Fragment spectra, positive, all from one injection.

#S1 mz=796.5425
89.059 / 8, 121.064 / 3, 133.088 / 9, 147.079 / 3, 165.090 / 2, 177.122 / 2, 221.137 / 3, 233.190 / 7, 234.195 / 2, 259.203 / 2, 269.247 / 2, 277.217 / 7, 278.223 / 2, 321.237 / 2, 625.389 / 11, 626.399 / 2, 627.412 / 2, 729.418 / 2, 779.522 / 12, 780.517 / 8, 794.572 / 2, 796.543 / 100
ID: Ion formula probably C40H78NO14+. Estimated probability 0.85. It comes off at 13.2 min.
Assigned peaks: 89.059 C4H9O2+; 121.064 C8H9O+; 147.079 C10H11O+; 165.090 C10H13O2+; 221.137 C10H21O5+; 233.190 C16H25O+; 259.203 C18H27O+; 269.247 C17H33O2+; 277.217 C18H29O2+; 796.543 C40H78NO14+ (precursor)

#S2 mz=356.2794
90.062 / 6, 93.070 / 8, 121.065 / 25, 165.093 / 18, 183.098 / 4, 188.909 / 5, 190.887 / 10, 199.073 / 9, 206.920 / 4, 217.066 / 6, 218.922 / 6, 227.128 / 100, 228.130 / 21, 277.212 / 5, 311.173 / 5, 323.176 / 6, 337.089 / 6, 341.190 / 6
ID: [M+NH4]+ of C20H34O4; best candidate, uncertain: CC(C)(C)CC(C)(C)c1ccc(OCCOCCOCCO)cc1. A better scan would help confirm this. Estimated probability 0.58. It comes off at 13.2 min.
Assigned peaks: 93.070 C7H9+; 121.065 C8H9O+; 227.128 C12H19O4+
Structure candidates for C20H34O4 [M+NH4]+, most likely first: CC(C)(C)CC(C)(C)c1ccc(OCCOCCOCCO)cc1 0.58; CCCCCC(C)(C)c1ccc(OCCOCCOCCO)cc1 0.03; not listed 0.39

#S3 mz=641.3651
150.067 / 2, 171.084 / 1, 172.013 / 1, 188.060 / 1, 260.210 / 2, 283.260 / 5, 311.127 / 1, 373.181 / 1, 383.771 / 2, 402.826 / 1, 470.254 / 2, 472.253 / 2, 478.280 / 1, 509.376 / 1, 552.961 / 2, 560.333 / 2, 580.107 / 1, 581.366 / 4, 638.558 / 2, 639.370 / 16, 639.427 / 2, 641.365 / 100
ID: Composition C32H58KO10+; not identified further. This ion alone may not settle the call. It comes off at 13.2 min.

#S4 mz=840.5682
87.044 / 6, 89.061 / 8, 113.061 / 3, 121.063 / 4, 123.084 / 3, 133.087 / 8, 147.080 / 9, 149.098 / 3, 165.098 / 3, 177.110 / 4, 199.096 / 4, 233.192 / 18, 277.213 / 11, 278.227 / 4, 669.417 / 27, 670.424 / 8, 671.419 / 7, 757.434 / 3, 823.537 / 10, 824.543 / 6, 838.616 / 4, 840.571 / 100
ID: Composition C42H82NO15+; not identified further. A better scan would help confirm this. It comes off at 13.3 min.

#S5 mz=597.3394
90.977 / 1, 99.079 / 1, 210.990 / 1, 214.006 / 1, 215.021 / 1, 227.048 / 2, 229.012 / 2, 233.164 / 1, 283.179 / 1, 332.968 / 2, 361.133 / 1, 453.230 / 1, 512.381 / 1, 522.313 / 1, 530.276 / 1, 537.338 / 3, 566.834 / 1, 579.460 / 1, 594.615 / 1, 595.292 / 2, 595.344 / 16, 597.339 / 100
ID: Composition C30H54KO9+; not identified further. This ion alone may not settle the call. It comes off at 13.3 min.

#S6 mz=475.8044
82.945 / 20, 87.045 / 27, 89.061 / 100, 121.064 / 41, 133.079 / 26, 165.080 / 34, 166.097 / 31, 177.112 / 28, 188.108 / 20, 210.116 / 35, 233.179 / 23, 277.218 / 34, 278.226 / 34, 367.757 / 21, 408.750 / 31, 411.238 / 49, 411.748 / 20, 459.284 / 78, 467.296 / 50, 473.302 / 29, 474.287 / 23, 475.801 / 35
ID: By mass alone: 89.061 C4H9O2+, 87.045 C4H7O2+. Possible markers: 89.061 (polyethylene glycol unit). Formula: undetermined. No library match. It comes off at 13.3 min.

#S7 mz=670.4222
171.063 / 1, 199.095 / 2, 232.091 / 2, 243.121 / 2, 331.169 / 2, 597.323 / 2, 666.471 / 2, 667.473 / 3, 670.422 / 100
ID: Ion formula probably C28H64NO16+. This ion alone may not settle the call. Estimated probability 0.76. It comes off at 13.3 min.
Assigned peaks: 171.063 C8H11O4+; 199.095 C10H15O4+; 243.121 C12H19O5+; 331.169 C23H23O2+; 670.422 C28H64NO16+ (precursor)

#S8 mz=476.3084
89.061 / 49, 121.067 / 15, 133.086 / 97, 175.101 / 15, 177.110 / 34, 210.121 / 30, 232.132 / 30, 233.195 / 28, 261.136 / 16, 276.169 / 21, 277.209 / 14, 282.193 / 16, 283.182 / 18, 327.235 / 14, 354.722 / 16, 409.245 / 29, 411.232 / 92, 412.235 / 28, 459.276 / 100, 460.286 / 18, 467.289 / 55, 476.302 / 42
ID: Ion formula probably C20H46NO11+. A better scan would help confirm this. It comes off at 13.3 min.

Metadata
Sample origin: Citrus sinensis
Mass spectrometer: maXis 4G
Extract: ethanol (100%)
Material: leaf
Study: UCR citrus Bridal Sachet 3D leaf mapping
Tags: citrus, orange, HLB, greening, leaf
